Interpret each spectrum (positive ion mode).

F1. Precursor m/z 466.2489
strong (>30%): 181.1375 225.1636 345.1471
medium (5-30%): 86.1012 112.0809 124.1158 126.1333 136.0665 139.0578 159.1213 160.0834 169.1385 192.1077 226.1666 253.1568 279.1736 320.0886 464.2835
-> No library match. Formula: undetermined. Observed at 280 s.

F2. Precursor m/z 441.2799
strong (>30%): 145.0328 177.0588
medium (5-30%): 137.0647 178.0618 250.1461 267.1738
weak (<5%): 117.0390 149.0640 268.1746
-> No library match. Ranked ion formulas (unconfirmed): C23H41N2O4S+ 0.20. Observed at 253 s.

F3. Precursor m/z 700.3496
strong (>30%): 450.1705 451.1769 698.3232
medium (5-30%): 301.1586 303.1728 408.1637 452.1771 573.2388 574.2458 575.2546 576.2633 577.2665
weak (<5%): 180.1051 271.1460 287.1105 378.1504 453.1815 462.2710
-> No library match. Formula: undetermined. Observed at 262 s.

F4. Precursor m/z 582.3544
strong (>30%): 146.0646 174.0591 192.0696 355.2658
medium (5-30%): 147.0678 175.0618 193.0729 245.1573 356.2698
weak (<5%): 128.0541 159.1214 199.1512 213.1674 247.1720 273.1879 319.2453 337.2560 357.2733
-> Tentative composition C30H50N3O6S+. The selected precursor is its M+2 isotope peak. Confidence 0.62. Observed at 379 s.

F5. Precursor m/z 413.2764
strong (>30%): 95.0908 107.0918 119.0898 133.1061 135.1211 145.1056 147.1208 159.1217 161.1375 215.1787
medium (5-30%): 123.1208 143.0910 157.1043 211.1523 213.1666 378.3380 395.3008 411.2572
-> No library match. Ranked ion formulas (unconfirmed): C23H41O4S+ 0.16. Observed at 355 s.

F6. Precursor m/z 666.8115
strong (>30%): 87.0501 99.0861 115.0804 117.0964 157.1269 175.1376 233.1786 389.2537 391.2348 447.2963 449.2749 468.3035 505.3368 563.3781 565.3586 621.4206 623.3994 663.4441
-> Likely inorganic or metal-containing ion. A better scan would help confirm this. Confidence 0.54. Observed at 604 s.

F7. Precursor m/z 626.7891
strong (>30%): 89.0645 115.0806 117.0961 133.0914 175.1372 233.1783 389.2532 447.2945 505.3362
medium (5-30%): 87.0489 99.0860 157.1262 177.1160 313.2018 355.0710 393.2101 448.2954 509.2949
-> Likely siloxane background ion. A better scan would help confirm this. Confidence 0.92. Observed at 542 s.

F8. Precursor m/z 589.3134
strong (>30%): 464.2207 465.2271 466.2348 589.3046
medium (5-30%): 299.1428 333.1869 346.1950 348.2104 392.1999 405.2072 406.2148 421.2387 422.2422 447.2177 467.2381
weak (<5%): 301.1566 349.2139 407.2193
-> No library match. Ranked ion formulas (unconfirmed): C31H45N2O9+ 0.11. Observed at 295 s.

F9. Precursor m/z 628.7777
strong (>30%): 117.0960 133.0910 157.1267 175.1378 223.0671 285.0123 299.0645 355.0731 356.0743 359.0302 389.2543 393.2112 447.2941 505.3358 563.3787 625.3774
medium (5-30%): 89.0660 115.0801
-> Likely siloxane background ion. A better scan would help confirm this. Confidence 0.93. Observed at 543 s.

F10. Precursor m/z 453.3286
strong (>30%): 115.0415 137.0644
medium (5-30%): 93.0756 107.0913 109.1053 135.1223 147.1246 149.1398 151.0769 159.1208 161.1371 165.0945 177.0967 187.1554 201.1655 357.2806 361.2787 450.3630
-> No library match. Formula: undetermined. Low-mass fragments fit 149.1398 C5H17N4O+, 147.1246 C5H15N4O+. Observed at 418 s.

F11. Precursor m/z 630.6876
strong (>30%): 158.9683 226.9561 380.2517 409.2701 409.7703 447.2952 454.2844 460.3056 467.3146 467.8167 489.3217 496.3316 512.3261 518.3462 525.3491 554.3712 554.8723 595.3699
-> Likely inorganic or metal-containing ion. A better scan would help confirm this. Confidence 0.71. Observed at 698 s.

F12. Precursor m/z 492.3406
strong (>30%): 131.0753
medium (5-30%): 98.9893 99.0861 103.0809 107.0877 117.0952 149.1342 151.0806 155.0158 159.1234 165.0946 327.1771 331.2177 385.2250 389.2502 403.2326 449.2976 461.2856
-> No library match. Formula: undetermined. Low-mass fragments fit 149.1342 C11H17+, 107.0877 C8H11+. Observed at 442 s.

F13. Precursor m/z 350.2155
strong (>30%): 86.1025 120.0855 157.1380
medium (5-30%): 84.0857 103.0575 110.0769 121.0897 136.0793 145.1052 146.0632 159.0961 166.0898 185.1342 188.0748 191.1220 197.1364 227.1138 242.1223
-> Tentative composition C20H32NO2S+. A better scan would help confirm this. Some main peaks are unassigned, so the spectrum may be mixed. Observed at 224 s.

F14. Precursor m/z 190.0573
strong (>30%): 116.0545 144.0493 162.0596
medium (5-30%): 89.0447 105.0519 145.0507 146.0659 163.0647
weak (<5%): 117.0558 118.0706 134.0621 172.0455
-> Likely aluminium adduct ion: AlC10H11O2+. Confidence 0.58. Observed at 229 s.

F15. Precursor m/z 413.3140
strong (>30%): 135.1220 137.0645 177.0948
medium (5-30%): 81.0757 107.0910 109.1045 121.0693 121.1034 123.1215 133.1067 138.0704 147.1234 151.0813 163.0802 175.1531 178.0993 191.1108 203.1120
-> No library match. Formula: undetermined. Low-mass fragments fit 147.1234 C5H15N4O+, 121.1034 C9H13+. Observed at 420 s.

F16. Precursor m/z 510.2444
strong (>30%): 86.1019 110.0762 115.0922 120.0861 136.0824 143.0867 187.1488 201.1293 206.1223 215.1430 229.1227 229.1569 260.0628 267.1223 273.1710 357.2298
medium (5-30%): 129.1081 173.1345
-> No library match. Formula: undetermined. Low-mass fragments fit 143.0867 C11H11+. Observed at 239 s.

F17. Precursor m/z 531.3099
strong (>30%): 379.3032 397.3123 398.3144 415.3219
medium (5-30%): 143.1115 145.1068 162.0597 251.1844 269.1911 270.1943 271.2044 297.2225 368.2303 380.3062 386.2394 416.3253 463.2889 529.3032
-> Tentative composition C27H48O8P+. A better scan would help confirm this. Observed at 289 s.

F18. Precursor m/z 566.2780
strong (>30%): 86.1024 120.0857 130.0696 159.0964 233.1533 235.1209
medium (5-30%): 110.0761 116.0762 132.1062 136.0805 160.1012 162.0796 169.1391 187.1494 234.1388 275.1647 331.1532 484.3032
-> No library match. Formula: undetermined. Observed at 235 s.

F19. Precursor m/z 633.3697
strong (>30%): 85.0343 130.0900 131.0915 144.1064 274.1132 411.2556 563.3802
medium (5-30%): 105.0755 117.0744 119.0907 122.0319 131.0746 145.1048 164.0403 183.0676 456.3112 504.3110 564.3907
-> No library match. Formula: undetermined. Observed at 367 s.

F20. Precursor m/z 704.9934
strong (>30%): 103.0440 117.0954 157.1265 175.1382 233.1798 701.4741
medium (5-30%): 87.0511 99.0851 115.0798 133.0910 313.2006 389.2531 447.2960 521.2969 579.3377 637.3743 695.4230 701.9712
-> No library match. Ranked ion formulas (unconfirmed): C19H22BrF3KN4O14+ 0.50. Observed at 493 s.

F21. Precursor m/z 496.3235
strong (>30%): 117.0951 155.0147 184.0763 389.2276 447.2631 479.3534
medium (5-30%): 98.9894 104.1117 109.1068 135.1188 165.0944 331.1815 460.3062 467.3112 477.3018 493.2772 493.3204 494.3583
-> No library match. Formula: undetermined. Low-mass fragments fit 135.1188 C10H15+. Observed at 436 s.

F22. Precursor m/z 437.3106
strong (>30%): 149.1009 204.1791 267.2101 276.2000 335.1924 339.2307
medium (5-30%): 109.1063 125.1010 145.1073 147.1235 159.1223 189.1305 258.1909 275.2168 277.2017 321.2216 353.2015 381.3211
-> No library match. Formula: undetermined. Low-mass fragments fit 147.1235 C5H15N4O+. Observed at 329 s.

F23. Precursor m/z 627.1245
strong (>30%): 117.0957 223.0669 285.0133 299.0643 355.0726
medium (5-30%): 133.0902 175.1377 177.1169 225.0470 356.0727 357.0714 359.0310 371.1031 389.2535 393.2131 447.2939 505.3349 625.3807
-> Likely siloxane background ion. A better scan would help confirm this. Confidence 0.81. Observed at 543 s.

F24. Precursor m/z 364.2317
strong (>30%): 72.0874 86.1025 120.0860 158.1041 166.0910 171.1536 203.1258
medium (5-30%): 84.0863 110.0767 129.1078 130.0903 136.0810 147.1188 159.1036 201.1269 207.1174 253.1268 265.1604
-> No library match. Formula: undetermined. Low-mass fragments fit 147.1188 C11H15+. Observed at 212 s.

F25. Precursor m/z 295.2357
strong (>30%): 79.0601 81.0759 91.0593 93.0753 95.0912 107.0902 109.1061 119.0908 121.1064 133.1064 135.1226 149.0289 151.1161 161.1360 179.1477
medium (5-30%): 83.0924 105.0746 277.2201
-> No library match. Formula: undetermined. Observed at 412 s.

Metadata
Organism: Mus musculus
Acquired on: impact
Infection phase: post
Extract: 50% methanol
Method: LC-MS C18 positive ESI, maXis Impact
Material: feces
Time: day 28 post-infection
Latitude and longitude as deposited: 32.84 N, 117.26 W
Health: healthy
Treatment: uninfected control
